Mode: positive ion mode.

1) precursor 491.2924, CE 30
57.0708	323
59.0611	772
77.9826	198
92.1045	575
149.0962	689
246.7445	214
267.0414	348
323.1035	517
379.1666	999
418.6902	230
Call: No confident formula. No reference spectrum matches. Retention 1.9 min.

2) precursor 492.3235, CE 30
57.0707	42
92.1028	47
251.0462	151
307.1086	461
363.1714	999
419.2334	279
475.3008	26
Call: The ion is C28H47NO4P+. Another ion of the same compound would help confirm this. Retention 1.8 min.

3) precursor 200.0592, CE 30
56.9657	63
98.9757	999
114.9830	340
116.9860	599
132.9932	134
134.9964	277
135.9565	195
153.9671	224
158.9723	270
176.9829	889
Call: Likely calcium adduct ion: CaC8H13N2Na+. The spectrum may be mixed. Retention 1.7 min.

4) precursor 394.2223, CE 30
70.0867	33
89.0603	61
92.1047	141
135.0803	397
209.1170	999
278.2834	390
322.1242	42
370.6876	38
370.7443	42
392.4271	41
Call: [M+NH4]+ of C21H28O6, probably Bisphenol A bis(2,3-dihydroxypropyl) ether, CC(C)(c1ccc(OCC(O)CO)cc1)c1ccc(OCC(O)CO)cc1. This scan alone may not settle the call. Retention 1.7 min.
Possible structures for C21H28O6 [M+NH4]+ (probability): Bisphenol A bis(2,3-dihydroxypropyl) ether, CC(C)(c1ccc(OCC(O)CO)cc1)c1ccc(OCC(O)CO)cc1: 85%; not listed: 15%
Peak assignments: 209.1170: C12H17O3+ from *C(C)(C)c1ccc(OCC(O)CO)cc1; 135.0803: C9H11O+

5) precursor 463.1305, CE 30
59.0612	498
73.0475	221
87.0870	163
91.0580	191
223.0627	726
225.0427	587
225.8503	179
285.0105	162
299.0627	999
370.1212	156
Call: Tentative composition C23H22F3N2O3S+. Retention 1.8 min.
Peak assignments: 299.0627: C16H9F2N2O2+ (loss of C7H13FOS); 223.0627: C14H9NO2+•; 91.0580: C4H11S+; 59.0612: C2H7N2+

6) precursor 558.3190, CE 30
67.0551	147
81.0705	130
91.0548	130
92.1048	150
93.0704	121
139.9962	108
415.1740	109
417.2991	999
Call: The ion is C28H49NO8P+. Retention 1.9 min.

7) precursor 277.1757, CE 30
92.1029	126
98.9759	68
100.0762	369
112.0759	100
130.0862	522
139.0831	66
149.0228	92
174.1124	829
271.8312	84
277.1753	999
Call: Tentative composition C12H25N2O5+. Retention 1.7 min.
Peak assignments: 277.1753: precursor; 174.1124: C8H16NO3+ (loss of C4H9NO2); 149.0228: C8H5O3+ (loss of C4H20N2O2); 130.0862: C6H12NO2+ (loss of C6H13NO3); 112.0759: C6H10NO+ (loss of C6H15NO4); 100.0762: C5H10NO+ (loss of C7H15NO4)

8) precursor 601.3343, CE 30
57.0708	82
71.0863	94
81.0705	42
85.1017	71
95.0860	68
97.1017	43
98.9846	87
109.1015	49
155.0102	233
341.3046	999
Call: The ion is C27H54O12P+. Retention 1.7 min.

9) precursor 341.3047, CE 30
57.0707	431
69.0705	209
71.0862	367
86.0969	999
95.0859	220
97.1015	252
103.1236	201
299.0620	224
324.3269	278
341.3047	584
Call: No confident formula. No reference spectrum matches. Retention 1.7 min.

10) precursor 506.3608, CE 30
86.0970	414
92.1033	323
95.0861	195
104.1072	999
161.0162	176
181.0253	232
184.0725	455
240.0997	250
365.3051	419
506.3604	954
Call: C26H53NO6P+; most likely C26H52NO6P as [M+H]+. No structure assigned. Class: Glycerophospholipids. Retention 1.9 min.
Peak assignments: 506.3604: precursor; 365.3051: C23H41O3+ (loss of C3H12NO3P); 240.0997: C8H19NO5P+; 104.1072: C5H14NO+; 95.0861: C7H11+; 86.0970: C5H12N+

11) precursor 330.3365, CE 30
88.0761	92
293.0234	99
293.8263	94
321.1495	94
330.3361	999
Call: Tentative composition C20H44NO2+. Retention 1.8 min.

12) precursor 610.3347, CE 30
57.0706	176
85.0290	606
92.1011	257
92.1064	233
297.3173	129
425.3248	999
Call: The ion is C28H53NO11P+. This scan alone may not settle the call. Retention 1.8 min.

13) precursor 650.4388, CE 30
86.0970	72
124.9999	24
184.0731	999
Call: Tentatively the lipid PC 25:1;O (C33H65NO9P, [M]+). Retention 1.8 min.
Peak assignments: 184.0731: C5H15NO4P+; 86.0970: C5H12N+

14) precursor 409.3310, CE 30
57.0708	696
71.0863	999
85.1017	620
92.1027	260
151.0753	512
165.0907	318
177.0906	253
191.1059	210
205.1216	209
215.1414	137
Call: Tentative composition C25H45O4+. Retention 1.8 min.
Peak assignments: 177.0906: C11H13O2+; 165.0907: C10H13O2+; 151.0753: C9H11O2+; 85.1017: C6H13+; 71.0863: C5H11+; 57.0708: C4H9+

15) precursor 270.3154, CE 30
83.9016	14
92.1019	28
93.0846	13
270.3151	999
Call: Tentative composition C18H40N+. Retention 1.9 min.

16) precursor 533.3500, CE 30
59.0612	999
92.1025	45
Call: Tentative composition C30H50N2O4P+. Another ion of the same compound would help confirm this. Retention 1.8 min.
Peak assignments: 59.0612: C2H7N2+

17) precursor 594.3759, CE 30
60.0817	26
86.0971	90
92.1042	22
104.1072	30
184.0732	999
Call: Probably PC 21:1;O, C29H57NO9P, as [M]+. Retention 1.7 min.
Peak assignments: 184.0732: C5H15NO4P+; 86.0971: C5H12N+

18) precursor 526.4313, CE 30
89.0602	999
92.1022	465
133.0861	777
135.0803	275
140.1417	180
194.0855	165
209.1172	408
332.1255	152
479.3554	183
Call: C27H60NO8+; most likely C27H56O8 as [M+NH4]+. No structure assigned. Class: Organooxygen compounds. This scan alone may not settle the call. Retention 1.8 min.
Possible structures for C27H56O8 [M+NH4]+ (probability): CCCCCCCCCCCCCOCCOCCOCCOCCOCCOCCOCCO: 29%; CC(C)CCCCCCCCCCOCCOCCOCCOCCOCCOCCOCCO: 7%; not listed: 64%
Peak assignments: 209.1172: C12H17O3+; 135.0803: C9H11O+

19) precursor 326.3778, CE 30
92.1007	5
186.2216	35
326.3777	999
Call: Likely Didecyl-dimethylammonium, CCCCCCCCCC[N+](C)(C)CCCCCCCCCC or a close isomer (C22H48N, [M]+). This scan alone may not settle the call. Retention 1.7 min.
Possible structures for C22H48N [M]+ (probability): Didecyl-dimethylammonium, CCCCCCCCCC[N+](C)(C)CCCCCCCCCC: 84%; not listed: 16%
Peak assignments: 326.3777: precursor; 186.2216: C12H28N+ (loss of C10H20)

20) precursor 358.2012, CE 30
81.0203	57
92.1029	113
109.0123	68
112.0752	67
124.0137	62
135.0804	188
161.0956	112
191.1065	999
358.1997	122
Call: [M+NH4]+ of C21H24O4, probably Bisphenol A diglycidyl ether, CC(C)(c1ccc(OCC2CO2)cc1)c1ccc(OCC2CO2)cc1. Retention 1.7 min.
Possible structures for C21H24O4 [M+NH4]+ (probability): Bisphenol A diglycidyl ether, CC(C)(c1ccc(OCC2CO2)cc1)c1ccc(OCC2CO2)cc1: 87%; not listed: 13%
Peak assignments: 358.1997: precursor; 191.1065: C12H15O2+ from *C(C)(C)c1ccc(OCC2CO2)cc1; 161.0956: C11H13O+ (loss of C10H15NO3); 135.0804: C9H11O+

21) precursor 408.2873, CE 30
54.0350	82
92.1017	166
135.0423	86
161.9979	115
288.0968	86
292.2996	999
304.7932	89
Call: Tentative composition C20H43NO5P+. Retention 1.9 min.

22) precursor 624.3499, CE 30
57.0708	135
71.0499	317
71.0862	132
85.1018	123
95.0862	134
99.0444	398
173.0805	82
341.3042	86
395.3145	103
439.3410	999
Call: The ion is C29H55NO11P+. Class: Glycerophospholipids. Retention 1.8 min.
Peak assignments: 173.0805: C8H13O4+; 99.0444: C5H7O2+; 95.0862: C7H11+; 85.1018: C6H13+; 71.0862: C5H11+; 71.0499: C4H7O+; 57.0708: C4H9+

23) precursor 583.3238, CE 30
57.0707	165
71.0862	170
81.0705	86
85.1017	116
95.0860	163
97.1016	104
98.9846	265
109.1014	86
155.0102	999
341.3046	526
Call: Probably LPI 18:0, C27H53O12P, as [M+H-H2O]+. Retention 1.7 min.
Peak assignments: 155.0102: C3H8O5P+; 109.1014: C8H13+; 98.9846: H4O4P+; 97.1016: C7H13+; 95.0860: C7H11+; 85.1017: C6H13+; 81.0705: C6H9+; 71.0862: C5H11+; 57.0707: C4H9+

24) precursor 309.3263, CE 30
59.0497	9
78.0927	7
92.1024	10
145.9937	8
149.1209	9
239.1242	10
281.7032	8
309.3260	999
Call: Tentative composition C20H41N2+. Another ion of the same compound would help confirm this. Retention 1.9 min.

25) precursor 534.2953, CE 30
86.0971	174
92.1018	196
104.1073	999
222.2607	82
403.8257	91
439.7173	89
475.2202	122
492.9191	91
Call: Probably LPC 16:0, C24H50NO7P, as [M+K]+. This scan alone may not settle the call. Retention 1.7 min.
Peak assignments: 104.1073: C5H14NO+; 86.0971: C5H12N+

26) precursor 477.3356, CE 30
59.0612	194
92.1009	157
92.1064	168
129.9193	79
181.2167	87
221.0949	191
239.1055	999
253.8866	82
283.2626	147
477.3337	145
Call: Candidate ion formulas, none certain: C26H46N4O2P+, score 0.39. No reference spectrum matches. Retention 1.8 min.

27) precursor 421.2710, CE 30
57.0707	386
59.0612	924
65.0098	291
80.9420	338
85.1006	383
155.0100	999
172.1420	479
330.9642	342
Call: Tentative composition C21H42O6P+. This scan alone may not settle the call. Much of the strong signal is not assigned to this ion. Retention 1.9 min.

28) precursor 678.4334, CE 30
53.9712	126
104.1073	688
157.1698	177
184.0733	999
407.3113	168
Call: Tentatively the lipid PS 28:1 (C34H64NO10P, [M+H]+). Retention 1.8 min.
Peak assignments: 184.0733: C5H15NO4P+; 104.1073: C5H14NO+

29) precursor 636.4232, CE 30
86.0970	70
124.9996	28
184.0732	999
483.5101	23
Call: C32H63NO9P+; most likely C32H62NO9P as [M+H]+. No structure assigned. Class: Glycerophospholipids. Retention 1.8 min.
Peak assignments: 184.0732: C5H15NO4P+; 86.0970: C5H12N+

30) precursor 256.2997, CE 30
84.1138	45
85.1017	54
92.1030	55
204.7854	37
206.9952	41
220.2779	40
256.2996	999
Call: Tentative composition C17H38N+. Retention 1.8 min.

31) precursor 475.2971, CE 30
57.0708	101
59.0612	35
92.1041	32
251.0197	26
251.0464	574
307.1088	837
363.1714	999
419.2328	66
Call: The ion is C28H44O4P+. Retention 1.8 min.

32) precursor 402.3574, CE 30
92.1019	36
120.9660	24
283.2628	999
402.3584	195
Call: Tentative composition C23H48NO4+. Retention 1.7 min.

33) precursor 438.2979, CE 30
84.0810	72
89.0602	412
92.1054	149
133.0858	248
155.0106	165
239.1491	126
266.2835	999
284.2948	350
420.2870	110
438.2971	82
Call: The ion is C21H45NO6P+. Class: Glycerophospholipids. Retention 1.9 min.
Peak assignments: 438.2971: precursor; 420.2870: C21H43NO5P+ (loss of H2O); 284.2948: C18H38NO+ (loss of C3H7O5P); 155.0106: C3H8O5P+; 84.0810: C5H10N+

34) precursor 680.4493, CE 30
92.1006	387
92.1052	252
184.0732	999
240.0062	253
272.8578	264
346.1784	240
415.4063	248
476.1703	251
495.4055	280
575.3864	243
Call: Tentatively the lipid PC 26:1;O2 (C34H67NO10P, [M]+). Retention 1.9 min.
Peak assignments: 495.4055: C30H55O5+ (loss of C4H12NO5P); 346.1784: C16H29NO5P+; 240.0062: C9H7NO5P+; 184.0732: C5H15NO4P+

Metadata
Organism: Homo sapiens
Acquired on: Thermo Q Exactive Orbitrap
This injection: material: cultured CD34+-derived reticulocytes; extract: MeOH:MeCN:H2O (5:3:2); method: lipidomics, positive mode
Data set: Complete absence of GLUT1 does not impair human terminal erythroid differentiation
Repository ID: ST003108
